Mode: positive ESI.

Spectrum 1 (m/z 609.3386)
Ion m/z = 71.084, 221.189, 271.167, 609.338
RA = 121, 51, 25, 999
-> Tentative composition C34H50NaO8+. This scan alone may not settle the call. Elutes at 13.6 min.

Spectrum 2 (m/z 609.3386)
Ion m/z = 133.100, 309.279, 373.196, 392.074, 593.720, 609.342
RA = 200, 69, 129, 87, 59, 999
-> Tentative composition C34H50NaO8+. This scan alone may not settle the call. Elutes at 13.6 min.

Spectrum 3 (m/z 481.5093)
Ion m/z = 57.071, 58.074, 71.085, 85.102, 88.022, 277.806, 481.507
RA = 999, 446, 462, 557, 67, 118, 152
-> Tentative composition C31H65N2O+. Confidence 0.75. Elutes at 13.5 min.
Peak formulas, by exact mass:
- m/z 57.071 C4H9+
- m/z 71.085 C5H11+
- m/z 85.102 C6H13+
- m/z 481.507 C31H65N2O+ (precursor)

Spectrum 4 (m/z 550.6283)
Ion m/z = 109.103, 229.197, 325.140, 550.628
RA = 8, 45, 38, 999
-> Tentative composition C38H80N+. Elutes at 13.5 min.

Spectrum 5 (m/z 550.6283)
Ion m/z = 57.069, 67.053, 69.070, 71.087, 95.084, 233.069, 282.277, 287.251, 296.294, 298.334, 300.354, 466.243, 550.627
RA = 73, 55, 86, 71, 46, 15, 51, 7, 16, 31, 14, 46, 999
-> The ion is C38H80N+. Elutes at 13.6 min.

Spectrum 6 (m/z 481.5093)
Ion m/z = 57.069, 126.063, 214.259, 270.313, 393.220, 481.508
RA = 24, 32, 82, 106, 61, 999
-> The ion is C31H65N2O+. This scan alone may not settle the call. Elutes at 13.6 min.

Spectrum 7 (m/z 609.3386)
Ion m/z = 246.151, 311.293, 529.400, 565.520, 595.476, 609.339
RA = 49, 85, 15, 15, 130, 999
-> Tentative composition C34H50NaO8+. This scan alone may not settle the call. Elutes at 13.5 min.

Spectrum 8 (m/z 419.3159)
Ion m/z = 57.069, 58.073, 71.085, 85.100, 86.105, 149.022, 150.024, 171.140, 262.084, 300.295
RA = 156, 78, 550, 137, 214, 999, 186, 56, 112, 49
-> The ion is C26H43O4+. This scan alone may not settle the call. Elutes at 13.5 min.

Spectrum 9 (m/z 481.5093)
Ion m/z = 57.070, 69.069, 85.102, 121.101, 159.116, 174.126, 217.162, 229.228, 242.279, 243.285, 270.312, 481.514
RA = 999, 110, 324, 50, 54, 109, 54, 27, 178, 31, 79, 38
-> C31H65N2O+; most likely C31H64N2O as [M+H]+. No structure assigned. This scan alone may not settle the call. Confidence 0.83. Elutes at 13.6 min.
Peak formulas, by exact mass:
- m/z 57.070 C4H9+
- m/z 69.069 C5H9+
- m/z 85.102 C6H13+
- m/z 121.101 C9H13+
- m/z 481.514 C31H65N2O+ (precursor)
Chance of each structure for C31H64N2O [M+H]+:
- 1-dodecyl-3-octadecylurea, CCCCCCCCCCCCCCCCCCNC(=O)NCCCCCCCCCCCC, p=14%
- CCCCCCCCCCCCCCCCNC(=O)NCCCCCCCCCCCCCC (in silico), p=7%
- none of these, p=79%

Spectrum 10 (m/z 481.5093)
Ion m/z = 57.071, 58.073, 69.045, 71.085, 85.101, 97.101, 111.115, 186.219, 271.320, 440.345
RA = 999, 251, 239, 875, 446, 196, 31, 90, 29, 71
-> Tentative composition C31H65N2O+. Confidence 0.75. Elutes at 13.5 min.
Peak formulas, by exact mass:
- m/z 69.045 C3H5N2+
- m/z 71.085 C5H11+
- m/z 85.101 C6H13+
- m/z 97.101 C7H13+

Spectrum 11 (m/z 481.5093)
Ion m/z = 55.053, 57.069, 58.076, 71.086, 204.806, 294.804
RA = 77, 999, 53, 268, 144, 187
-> C31H65N2O+; most likely C31H64N2O as [M+H]+. No structure assigned. Confidence 0.84. Elutes at 13.6 min.
Peak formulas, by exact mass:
- m/z 57.069 C4H9+
- m/z 71.086 C5H11+
Chance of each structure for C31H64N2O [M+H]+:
- 1-dodecyl-3-octadecylurea, CCCCCCCCCCCCCCCCCCNC(=O)NCCCCCCCCCCCC, p=16%
- CCCCCCCCCCCCCCCCNC(=O)NCCCCCCCCCCCCCC (in silico), p=8%
- none of these, p=76%

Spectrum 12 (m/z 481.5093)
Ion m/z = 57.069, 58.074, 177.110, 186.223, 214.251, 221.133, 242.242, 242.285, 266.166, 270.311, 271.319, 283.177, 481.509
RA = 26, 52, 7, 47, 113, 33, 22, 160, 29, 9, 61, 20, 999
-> The ion is C31H65N2O+. This scan alone may not settle the call. Elutes at 13.5 min.

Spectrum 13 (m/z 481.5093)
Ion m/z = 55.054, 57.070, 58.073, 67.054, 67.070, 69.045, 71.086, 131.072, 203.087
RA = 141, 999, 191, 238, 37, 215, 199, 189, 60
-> The ion is C31H65N2O+. This scan alone may not settle the call. Confidence 0.96. Elutes at 13.5 min.
Peak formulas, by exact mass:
- m/z 55.054 C4H7+
- m/z 57.070 C4H9+
- m/z 67.054 C5H7+
- m/z 69.045 C3H5N2+
- m/z 71.086 C5H11+

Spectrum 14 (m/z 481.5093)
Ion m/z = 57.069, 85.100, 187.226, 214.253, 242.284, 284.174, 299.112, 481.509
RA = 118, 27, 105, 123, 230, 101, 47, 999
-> C31H65N2O+; most likely C31H64N2O as [M+H]+. No structure assigned. This scan alone may not settle the call. Confidence 0.83. Elutes at 13.6 min.
Peak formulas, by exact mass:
- m/z 85.100 C6H13+
- m/z 214.253 C14H32N+
- m/z 242.284 C16H36N+
- m/z 481.509 C31H65N2O+ (precursor)
Chance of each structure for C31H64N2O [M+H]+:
- 1-dodecyl-3-octadecylurea, CCCCCCCCCCCCCCCCCCNC(=O)NCCCCCCCCCCCC, p=14%
- CCCCCCCCCCCCCCCCNC(=O)NCCCCCCCCCCCCCC (in silico), p=7%
- none of these, p=79%

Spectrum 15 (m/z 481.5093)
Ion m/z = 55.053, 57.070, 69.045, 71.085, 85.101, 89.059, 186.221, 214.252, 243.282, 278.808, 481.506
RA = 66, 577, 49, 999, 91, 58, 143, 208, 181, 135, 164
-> C31H65N2O+; most likely C31H64N2O as [M+H]+. No structure assigned. Confidence 0.86. Elutes at 13.6 min.
Peak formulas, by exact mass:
- m/z 57.070 C4H9+
- m/z 69.045 C3H5N2+
- m/z 71.085 C5H11+
- m/z 85.101 C6H13+
- m/z 186.221 C12H28N+
- m/z 214.252 C14H32N+
- m/z 481.506 C31H65N2O+ (precursor)
Chance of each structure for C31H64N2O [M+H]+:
- 1-dodecyl-3-octadecylurea, CCCCCCCCCCCCCCCCCCNC(=O)NCCCCCCCCCCCC, p=16%
- CCCCCCCCCCCCCCCCNC(=O)NCCCCCCCCCCCCCC (in silico), p=8%
- none of these, p=76%

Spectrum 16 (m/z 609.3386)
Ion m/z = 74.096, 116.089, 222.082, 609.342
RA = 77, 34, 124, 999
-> Tentative composition C34H50NaO8+. This scan alone may not settle the call. Elutes at 13.5 min.

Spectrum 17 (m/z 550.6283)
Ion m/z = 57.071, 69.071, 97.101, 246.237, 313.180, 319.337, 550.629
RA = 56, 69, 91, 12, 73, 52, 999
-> Tentative composition C38H80N+. Confidence 0.89. Elutes at 13.5 min.
Peak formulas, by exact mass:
- m/z 57.071 C4H9+
- m/z 69.071 C5H9+
- m/z 97.101 C7H13+
- m/z 550.629 C38H80N+ (precursor)

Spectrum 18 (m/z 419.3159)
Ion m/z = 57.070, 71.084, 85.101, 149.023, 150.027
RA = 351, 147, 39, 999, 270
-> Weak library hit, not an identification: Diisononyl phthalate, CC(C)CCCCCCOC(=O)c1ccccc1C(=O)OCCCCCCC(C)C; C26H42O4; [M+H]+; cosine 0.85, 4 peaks. Formula candidates: C26H43O4+ (66% of fragment height). Top candidate: [M+H]+ of C26H42O4. Assuming C26H43O4+: fragments: 149.023 C8H5O3+, 57.070 C4H9+. Elutes at 13.5 min.

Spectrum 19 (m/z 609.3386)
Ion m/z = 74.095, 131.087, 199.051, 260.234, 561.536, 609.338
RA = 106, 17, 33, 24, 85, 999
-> Tentative composition C34H50NaO8+. This scan alone may not settle the call. Elutes at 13.5 min.

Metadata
Species: Tunicata
Acquired on: 6545 Q-TOF LC/MS
Preparation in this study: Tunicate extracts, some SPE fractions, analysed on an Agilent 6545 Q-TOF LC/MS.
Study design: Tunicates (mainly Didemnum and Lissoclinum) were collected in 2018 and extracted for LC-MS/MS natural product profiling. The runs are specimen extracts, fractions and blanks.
Method: Agilent 6545 Q-TOF LC/MS
Material: tunicate
Title: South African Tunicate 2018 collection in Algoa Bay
